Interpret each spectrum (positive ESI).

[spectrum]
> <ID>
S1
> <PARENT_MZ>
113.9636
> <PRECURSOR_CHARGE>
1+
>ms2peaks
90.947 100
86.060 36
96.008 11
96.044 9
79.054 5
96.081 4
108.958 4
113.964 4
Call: Formula: undetermined. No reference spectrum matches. Eluted at 2.9 min.

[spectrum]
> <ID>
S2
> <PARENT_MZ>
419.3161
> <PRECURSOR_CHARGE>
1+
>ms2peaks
149.023 100 <C8H5O3+>
85.101 83 <C6H13+>
293.175 15 <C17H25O4+>
167.034 11 <C8H7O4+>
127.148 10 <C9H19+>
205.958 3
Call: C26H43O4+; most likely C26H42O4 as [M+H]+. No structure assigned. Likely class: Benzene and substituted derivatives. Eluted at 2.8 min.
Possible structures for C26H42O4 [M+H]+ (probability): 0.30 Diisononyl phthalate, CC(C)CCCCCCOC(=O)c1ccccc1C(=O)OCCCCCCC(C)C; 0.06 Bis(3,5,5-trimethylhexyl) phthalate, CC(CCOC(=O)c1ccccc1C(=O)OCCC(C)CC(C)(C)C)CC(C)(C)C; 0.05 Dinonyl phthalate, CCCCCCCCCOC(=O)c1ccccc1C(=O)OCCCCCCCCC; 0.59 other

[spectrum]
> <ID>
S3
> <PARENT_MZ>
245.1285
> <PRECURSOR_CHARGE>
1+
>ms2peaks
245.129 100 <precursor>
120.081 16 <C8H10N+>
209.154 11
217.134 8 <C13H17N2O+>
181.097 5 <C9H13N2O2+>
171.101 4
227.164 4
166.995 2
141.091 2 <C8H13O2+>
167.954 2
191.142 2
98.060 2 <C5H8NO+>
165.078 1
155.106 1
160.873 1
83.945 1
Call: C14H17N2O2+; most likely C14H16N2O2 as [M+H]+. No structure assigned. Likely class: Carboxylic acids and derivatives. Eluted at 2.7 min.
Possible structures for C14H16N2O2 [M+H]+ (probability): 0.44 cyclo(L-Phe-D-Pro), O=C1NC(Cc2ccccc2)C(=O)N2CCCC12; 0.56 other

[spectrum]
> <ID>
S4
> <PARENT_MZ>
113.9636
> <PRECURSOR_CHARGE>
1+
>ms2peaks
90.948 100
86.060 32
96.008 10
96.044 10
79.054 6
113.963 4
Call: Formula: undetermined. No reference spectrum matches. Eluted at 3.1 min.

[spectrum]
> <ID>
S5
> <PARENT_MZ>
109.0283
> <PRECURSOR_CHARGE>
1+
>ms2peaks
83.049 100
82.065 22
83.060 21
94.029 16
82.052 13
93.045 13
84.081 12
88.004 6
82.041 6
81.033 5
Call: Low-mass fragments fit 81.033 C5H5O+. Formula: undetermined. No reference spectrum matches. Eluted at 2.8 min.

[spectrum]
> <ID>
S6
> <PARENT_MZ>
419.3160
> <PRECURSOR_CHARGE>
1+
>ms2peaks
149.023 100 <C8H5O3+>
85.101 71 <C6H13+>
167.034 17 <C8H7O4+>
127.148 15 <C9H19+>
293.175 11 <C17H25O4+>
275.165 3
Call: [M+H]+ of C26H42O4; probably Diisononyl phthalate, CC(C)CCCCCCOC(=O)c1ccccc1C(=O)OCCCCCCC(C)C or a near isomer. Likely class: Benzene and substituted derivatives. Eluted at 2.7 min.
Possible structures for C26H42O4 [M+H]+ (probability): 0.36 Diisononyl phthalate, CC(C)CCCCCCOC(=O)c1ccccc1C(=O)OCCCCCCC(C)C; 0.08 Bis(3,5,5-trimethylhexyl) phthalate, CC(CCOC(=O)c1ccccc1C(=O)OCCC(C)CC(C)(C)C)CC(C)(C)C; 0.56 other

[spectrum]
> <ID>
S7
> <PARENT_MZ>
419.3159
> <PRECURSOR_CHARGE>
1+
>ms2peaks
149.023 100 <C8H5O3+>
85.101 69 <C6H13+>
167.034 14 <C8H7O4+>
293.175 12 <C17H25O4+>
127.148 11 <C9H19+>
Call: C26H43O4+; most likely C26H42O4 as [M+H]+. No structure assigned. Likely class: Benzene and substituted derivatives. Eluted at 2.8 min.
Possible structures for C26H42O4 [M+H]+ (probability): 0.30 Diisononyl phthalate, CC(C)CCCCCCOC(=O)c1ccccc1C(=O)OCCCCCCC(C)C; 0.06 Bis(3,5,5-trimethylhexyl) phthalate, CC(CCOC(=O)c1ccccc1C(=O)OCCC(C)CC(C)(C)C)CC(C)(C)C; 0.05 Dinonyl phthalate, CCCCCCCCCOC(=O)c1ccccc1C(=O)OCCCCCCCCC; 0.59 other

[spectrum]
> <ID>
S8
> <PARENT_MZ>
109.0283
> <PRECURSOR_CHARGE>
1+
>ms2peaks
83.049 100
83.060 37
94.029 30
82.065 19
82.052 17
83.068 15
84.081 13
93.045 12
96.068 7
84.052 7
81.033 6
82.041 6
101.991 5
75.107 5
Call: Low-mass fragments fit 81.033 C5H5O+. Formula: undetermined. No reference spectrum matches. Eluted at 2.9 min.

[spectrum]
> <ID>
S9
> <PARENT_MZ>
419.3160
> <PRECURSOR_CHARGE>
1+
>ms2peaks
149.023 100 <C8H5O3+>
85.101 63 <C6H13+>
167.034 16 <C8H7O4+>
293.175 14 <C17H25O4+>
127.148 13 <C9H19+>
Call: [M+H]+ of C26H42O4; probably Diisononyl phthalate, CC(C)CCCCCCOC(=O)c1ccccc1C(=O)OCCCCCCC(C)C or a near isomer. Likely class: Benzene and substituted derivatives. Eluted at 3.0 min.
Possible structures for C26H42O4 [M+H]+ (probability): 0.36 Diisononyl phthalate, CC(C)CCCCCCOC(=O)c1ccccc1C(=O)OCCCCCCC(C)C; 0.08 Bis(3,5,5-trimethylhexyl) phthalate, CC(CCOC(=O)c1ccccc1C(=O)OCCC(C)CC(C)(C)C)CC(C)(C)C; 0.56 other

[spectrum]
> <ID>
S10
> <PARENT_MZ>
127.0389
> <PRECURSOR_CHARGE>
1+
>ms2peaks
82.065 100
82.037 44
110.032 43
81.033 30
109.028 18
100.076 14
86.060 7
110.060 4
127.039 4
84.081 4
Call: The ion is C6H7O3+. Much of the strong signal is not assigned to this ion. Eluted at 2.8 min.

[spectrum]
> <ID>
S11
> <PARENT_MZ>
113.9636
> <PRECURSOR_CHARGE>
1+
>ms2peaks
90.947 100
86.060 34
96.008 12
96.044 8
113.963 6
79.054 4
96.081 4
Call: Formula: undetermined. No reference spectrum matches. Eluted at 3.0 min.

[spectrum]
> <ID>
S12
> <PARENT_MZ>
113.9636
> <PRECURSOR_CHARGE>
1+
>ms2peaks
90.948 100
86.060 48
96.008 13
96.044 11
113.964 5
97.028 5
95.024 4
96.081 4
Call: Formula: undetermined. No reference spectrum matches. Eluted at 2.7 min.

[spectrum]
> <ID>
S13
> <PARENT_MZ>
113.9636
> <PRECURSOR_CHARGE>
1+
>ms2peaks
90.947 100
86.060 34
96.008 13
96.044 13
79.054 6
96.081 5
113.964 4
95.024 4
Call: Formula: undetermined. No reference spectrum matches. Eluted at 3.0 min.

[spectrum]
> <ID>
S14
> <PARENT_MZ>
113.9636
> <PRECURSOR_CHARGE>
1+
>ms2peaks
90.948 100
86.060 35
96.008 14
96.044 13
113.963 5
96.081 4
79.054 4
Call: Formula: undetermined. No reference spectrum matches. Eluted at 2.8 min.

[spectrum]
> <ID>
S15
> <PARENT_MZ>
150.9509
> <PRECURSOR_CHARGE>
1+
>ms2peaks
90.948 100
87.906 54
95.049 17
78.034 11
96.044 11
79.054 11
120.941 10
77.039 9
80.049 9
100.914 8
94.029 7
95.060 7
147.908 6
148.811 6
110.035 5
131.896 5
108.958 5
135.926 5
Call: Reads as iron adduct ion (FeC2H7O2S+). Eluted at 2.8 min.

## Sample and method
Instrument: Orbitrap Fusion
Sample metadata: method: positive mode, Orbitrap Fusion; run type: standard; material: globomycin standard
Study: Globomycin standard mass spectrums positive and negative mode MS and MS/MS
